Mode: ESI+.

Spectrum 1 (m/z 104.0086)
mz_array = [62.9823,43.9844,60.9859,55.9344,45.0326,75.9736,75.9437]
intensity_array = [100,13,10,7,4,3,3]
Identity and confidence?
Likely inorganic or metal-containing ion. Estimated probability 0.80.

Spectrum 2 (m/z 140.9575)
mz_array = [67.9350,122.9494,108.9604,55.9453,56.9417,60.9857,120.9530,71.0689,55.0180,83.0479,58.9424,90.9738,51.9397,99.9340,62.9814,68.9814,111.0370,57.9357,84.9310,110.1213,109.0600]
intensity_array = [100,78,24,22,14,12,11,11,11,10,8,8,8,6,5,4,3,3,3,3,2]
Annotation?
Likely inorganic or metal-containing ion. Estimated probability 0.80.

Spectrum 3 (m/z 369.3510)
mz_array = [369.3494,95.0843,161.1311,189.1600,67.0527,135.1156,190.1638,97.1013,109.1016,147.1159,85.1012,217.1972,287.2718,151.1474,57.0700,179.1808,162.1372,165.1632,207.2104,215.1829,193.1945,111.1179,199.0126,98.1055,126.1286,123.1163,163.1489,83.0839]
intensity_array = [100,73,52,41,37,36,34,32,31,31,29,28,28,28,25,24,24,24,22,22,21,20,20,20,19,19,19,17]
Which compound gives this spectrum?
[M+H-H2O]+ of C27H46O; probably Cholesterol, CC(C)CCCC(C)C1CCC2C3CC=C4CC(O)CCC4(C)C3CCC12C or a near isomer. Estimated probability 0.87.
Peak formulas, by exact mass: 57.0700: C4H9+; 85.1012: C6H13+; 95.0843: C7H11+; 97.1013: C7H13+; 109.1016: C8H13+; 123.1163: C9H15+; 135.1156: C10H15+; 147.1159: C11H15+; 151.1474: C11H19+; 161.1311: C12H17+; 165.1632: C12H21+; 193.1945: C14H25+; 207.2104: C15H27+; 287.2718: C21H35+; 369.3494: C27H45+ (precursor)
Chance of each structure: Cholesterol, CC(C)CCCC(C)C1CCC2C3CC=C4CC(O)CCC4(C)C3CCC12C as [M+H-H2O]+: 0.41; CC(CCC(C)(C)C)C1CCC2C3CC=C4CC(O)CCC4(C)C3CCC12C as [M+H-H2O]+: 0.05; Cholesta-3,5-diene, CC(C)CCCC(C)C1CCC2C3CC=C4C=CCCC4(C)C3CCC12C as [M+H]+: 0.05; CCCCCCC(C)C1CCC2C3CC=C4CC(O)CCC4(C)C3CCC12C as [M+H-H2O]+: 0.04; other: 0.45

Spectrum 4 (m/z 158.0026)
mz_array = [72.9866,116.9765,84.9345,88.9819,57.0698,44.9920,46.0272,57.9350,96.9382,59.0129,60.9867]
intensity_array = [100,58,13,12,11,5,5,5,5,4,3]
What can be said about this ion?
Likely inorganic or metal-containing ion. Estimated probability 0.80.

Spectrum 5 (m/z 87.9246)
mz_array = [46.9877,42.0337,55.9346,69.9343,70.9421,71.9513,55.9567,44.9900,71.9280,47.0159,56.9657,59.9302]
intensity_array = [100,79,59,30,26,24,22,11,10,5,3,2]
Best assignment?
Likely inorganic or metal-containing ion. Estimated probability 0.80.

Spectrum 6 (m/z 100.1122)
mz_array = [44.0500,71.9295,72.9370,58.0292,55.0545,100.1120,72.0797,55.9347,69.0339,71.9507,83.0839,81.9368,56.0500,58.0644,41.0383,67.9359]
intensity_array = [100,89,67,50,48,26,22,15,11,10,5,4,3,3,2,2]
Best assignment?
C6H14N+; most likely C6H13N as [M+H]+. No structure assigned.

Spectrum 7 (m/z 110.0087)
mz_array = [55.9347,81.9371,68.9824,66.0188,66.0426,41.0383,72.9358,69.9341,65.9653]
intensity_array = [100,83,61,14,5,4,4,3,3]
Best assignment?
Likely inorganic or metal-containing ion. Estimated probability 0.80.

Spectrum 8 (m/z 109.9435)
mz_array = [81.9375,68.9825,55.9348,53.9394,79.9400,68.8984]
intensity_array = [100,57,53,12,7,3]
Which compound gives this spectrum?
Likely inorganic or metal-containing ion. Estimated probability 0.80.

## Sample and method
Species: Homo sapiens
MS platform: 6545 Q-TOF LC/MS
Project: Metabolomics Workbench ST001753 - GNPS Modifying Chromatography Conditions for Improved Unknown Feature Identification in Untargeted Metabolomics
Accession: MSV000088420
